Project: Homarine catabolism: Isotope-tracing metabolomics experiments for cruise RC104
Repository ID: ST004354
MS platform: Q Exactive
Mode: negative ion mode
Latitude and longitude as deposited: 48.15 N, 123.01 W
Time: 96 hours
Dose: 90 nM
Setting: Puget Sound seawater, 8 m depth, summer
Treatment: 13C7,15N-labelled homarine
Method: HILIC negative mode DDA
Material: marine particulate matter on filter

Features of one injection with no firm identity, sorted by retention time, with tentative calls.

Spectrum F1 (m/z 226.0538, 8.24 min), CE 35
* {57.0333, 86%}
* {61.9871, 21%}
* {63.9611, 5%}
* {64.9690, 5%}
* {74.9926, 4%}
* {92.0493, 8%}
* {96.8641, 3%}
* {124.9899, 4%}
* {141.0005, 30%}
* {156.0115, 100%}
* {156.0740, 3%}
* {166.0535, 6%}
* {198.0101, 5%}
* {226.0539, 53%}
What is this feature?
Ion formula probably C10H12NO3S-. This spectrum alone may not be enough to confirm it.

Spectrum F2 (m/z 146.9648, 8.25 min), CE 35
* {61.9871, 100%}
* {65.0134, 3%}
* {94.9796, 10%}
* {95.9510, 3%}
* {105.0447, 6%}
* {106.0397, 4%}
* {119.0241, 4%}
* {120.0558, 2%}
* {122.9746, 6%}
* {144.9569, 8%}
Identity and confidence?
Reads as inorganic or metal-containing ion. (p = 0.80)

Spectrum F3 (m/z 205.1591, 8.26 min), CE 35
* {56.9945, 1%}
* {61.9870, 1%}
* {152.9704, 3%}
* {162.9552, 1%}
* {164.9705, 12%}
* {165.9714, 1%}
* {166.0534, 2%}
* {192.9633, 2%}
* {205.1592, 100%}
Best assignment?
Ion formula probably C14H21O-. A better scan would help confirm this.

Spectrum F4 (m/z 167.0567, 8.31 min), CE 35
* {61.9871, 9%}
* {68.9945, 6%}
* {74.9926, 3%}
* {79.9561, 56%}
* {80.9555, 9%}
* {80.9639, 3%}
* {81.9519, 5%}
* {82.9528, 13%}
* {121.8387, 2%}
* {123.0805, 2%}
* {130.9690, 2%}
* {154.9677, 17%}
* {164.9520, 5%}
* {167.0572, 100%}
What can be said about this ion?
Reads as inorganic or metal-containing ion. (p = 0.80)

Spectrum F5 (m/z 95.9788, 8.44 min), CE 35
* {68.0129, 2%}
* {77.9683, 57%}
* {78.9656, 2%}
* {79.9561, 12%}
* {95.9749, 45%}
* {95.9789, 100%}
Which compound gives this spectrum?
Reads as inorganic or metal-containing ion. (p = 0.80)

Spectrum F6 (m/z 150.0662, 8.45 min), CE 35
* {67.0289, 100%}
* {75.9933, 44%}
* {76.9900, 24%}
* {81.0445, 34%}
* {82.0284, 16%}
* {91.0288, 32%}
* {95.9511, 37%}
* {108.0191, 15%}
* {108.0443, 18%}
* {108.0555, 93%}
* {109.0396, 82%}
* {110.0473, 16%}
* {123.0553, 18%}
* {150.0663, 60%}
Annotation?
Ion formula probably C7H8N3O-. A better scan would help confirm this.

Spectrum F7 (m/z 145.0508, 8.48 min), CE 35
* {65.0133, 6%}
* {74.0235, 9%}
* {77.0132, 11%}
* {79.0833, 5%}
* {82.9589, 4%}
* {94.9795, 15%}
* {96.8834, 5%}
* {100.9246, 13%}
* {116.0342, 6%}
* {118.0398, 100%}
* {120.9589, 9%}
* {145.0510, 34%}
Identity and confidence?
Composition C7H5N4-; not identified further. A better scan would help confirm this.

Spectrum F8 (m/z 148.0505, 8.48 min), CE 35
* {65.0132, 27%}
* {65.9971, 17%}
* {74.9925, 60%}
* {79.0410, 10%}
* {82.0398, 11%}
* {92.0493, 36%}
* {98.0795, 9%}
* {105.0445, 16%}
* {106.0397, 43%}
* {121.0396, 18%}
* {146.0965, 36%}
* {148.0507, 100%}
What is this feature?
Precursor loses HCN to 121.0396, C2H2O to 106.0397, HNCO to 105.0445. Small ions: 79.0410 C2H7O3-. No confident formula. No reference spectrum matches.

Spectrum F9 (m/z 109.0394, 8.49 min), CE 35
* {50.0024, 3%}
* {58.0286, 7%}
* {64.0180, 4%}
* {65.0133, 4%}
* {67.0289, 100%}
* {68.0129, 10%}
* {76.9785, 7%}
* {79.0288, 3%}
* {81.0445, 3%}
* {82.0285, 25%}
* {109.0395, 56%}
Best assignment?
Precursor loses HCN to 82.0285, C2H2O to 67.0289. No confident formula. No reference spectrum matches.

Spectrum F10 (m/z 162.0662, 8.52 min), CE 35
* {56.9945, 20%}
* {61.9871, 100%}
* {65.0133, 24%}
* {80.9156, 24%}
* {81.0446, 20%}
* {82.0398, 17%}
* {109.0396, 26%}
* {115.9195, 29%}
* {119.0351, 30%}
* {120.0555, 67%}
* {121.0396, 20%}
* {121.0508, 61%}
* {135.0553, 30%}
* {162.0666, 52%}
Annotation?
Precursor loses HCN to 135.0553, C2H2O to 120.0555. No confident formula. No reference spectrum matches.

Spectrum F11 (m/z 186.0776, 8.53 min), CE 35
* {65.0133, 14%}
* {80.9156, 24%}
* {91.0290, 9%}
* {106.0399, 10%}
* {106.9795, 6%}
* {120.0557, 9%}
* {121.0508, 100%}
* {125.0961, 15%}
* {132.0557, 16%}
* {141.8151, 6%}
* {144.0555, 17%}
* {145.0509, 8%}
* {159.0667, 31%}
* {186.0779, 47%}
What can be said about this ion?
Ion formula probably C9H8N5-. A better scan would help confirm this.

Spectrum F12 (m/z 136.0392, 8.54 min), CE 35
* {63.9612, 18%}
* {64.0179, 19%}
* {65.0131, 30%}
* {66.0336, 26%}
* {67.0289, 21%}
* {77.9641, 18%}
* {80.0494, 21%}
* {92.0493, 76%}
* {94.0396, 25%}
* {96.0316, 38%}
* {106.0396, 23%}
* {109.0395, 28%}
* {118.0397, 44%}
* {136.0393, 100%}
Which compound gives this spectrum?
Ion formula probably C7H6NO2-. A better scan would help confirm this.

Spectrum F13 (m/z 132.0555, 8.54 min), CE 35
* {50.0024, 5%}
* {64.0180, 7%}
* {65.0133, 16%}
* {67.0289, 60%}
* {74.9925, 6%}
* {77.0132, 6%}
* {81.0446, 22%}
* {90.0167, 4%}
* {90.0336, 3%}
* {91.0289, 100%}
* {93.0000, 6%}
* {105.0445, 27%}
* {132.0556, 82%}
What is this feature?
Ion formula probably C7H6N3-. This spectrum alone may not be enough to confirm it.

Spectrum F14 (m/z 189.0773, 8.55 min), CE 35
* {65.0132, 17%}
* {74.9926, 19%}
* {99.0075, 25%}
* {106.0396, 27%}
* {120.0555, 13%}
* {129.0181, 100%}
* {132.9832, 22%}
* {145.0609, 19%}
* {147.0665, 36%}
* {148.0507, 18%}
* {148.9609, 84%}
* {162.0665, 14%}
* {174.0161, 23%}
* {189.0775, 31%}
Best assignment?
Precursor loses HCN to 162.0665, C2H2O to 147.0665. No confident formula. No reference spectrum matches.

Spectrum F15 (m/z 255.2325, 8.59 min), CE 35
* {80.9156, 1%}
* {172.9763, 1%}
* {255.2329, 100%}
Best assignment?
Ion formula probably C16H31O2-. A better scan would help confirm this.

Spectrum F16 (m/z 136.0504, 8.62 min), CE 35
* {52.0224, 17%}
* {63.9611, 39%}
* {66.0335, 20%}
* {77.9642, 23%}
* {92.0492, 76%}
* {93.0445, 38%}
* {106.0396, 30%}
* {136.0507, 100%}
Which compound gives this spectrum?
Ion formula probably C6H6N3O-. A better scan would help confirm this.

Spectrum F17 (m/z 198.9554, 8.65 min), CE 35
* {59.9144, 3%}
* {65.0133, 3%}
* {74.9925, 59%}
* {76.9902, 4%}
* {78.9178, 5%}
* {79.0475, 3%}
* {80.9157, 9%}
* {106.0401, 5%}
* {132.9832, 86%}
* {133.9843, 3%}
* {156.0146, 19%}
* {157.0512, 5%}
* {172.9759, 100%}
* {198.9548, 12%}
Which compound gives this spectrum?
Reads as inorganic or metal-containing ion. (p = 0.80) The spectrum may be mixed.

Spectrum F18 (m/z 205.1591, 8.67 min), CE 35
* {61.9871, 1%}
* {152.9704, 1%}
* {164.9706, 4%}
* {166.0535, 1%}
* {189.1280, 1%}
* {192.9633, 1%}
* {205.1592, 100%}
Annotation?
Ion formula probably C14H21O-. A better scan would help confirm this.

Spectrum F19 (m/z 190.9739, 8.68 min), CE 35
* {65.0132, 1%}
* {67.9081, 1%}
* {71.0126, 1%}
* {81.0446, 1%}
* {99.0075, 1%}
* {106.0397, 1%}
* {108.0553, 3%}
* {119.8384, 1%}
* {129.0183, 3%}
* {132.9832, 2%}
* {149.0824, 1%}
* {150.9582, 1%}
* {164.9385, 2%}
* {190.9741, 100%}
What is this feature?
Reads as inorganic or metal-containing ion. A better scan would help confirm this. (p = 0.78)

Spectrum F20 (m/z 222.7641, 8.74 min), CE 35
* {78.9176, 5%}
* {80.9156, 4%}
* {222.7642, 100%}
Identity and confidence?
Reads as inorganic or metal-containing ion. (p = 0.80)

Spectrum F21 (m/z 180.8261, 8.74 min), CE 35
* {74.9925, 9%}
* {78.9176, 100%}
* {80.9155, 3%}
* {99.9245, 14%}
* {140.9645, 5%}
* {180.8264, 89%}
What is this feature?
Reads as inorganic or metal-containing ion. (p = 0.80)

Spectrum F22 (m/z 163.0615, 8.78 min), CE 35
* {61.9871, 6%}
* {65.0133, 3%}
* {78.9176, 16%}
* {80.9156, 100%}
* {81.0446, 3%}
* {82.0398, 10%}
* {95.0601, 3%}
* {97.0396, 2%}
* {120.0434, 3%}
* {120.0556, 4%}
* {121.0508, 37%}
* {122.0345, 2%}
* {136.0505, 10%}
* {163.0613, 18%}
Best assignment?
Ion formula probably C7H7N4O-. This spectrum alone may not be enough to confirm it. Some main peaks are unassigned, so the spectrum may be mixed.

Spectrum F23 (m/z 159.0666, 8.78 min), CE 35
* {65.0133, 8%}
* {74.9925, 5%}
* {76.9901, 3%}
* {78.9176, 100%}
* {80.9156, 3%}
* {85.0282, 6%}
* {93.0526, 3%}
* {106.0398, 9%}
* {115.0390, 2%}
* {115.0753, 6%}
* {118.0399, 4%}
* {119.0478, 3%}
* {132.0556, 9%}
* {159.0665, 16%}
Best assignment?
Ion formula probably C8H7N4-. A better scan would help confirm this. Some main peaks are unassigned, so the spectrum may be mixed.

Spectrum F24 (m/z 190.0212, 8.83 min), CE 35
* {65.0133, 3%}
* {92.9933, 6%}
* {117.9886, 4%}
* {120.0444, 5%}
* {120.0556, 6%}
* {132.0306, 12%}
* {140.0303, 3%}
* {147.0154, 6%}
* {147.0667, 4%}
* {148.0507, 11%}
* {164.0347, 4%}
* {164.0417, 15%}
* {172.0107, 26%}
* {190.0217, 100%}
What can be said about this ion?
Precursor loses H2O to 172.0107, HNCO to 147.0154. No confident formula. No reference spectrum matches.

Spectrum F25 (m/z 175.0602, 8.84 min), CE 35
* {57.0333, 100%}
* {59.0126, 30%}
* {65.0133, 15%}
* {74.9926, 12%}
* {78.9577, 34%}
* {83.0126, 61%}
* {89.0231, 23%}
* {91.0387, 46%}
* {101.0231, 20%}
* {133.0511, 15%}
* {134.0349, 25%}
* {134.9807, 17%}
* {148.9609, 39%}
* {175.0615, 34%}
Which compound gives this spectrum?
Precursor loses C2H2O to 133.0511. No confident formula. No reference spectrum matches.

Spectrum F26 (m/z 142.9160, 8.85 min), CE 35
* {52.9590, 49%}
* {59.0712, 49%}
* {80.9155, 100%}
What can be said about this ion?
Reads as inorganic or metal-containing ion. A better scan would help confirm this. (p = 0.74)

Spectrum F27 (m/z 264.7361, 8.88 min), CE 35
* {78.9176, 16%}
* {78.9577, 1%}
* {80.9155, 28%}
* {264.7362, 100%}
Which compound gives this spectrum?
Reads as inorganic or metal-containing ion. (p = 0.80)

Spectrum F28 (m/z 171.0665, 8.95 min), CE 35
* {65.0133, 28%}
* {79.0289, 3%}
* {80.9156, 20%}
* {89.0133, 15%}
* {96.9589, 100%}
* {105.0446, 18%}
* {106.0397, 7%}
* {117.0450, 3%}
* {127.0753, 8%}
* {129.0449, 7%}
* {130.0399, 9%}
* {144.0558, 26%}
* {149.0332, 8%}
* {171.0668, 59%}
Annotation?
Ion formula probably C9H7N4-. This spectrum alone may not be enough to confirm it.

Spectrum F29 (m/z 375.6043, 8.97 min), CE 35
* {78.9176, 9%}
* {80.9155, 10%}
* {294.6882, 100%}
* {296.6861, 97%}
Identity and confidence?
Reads as inorganic or metal-containing ion. (p = 0.80)
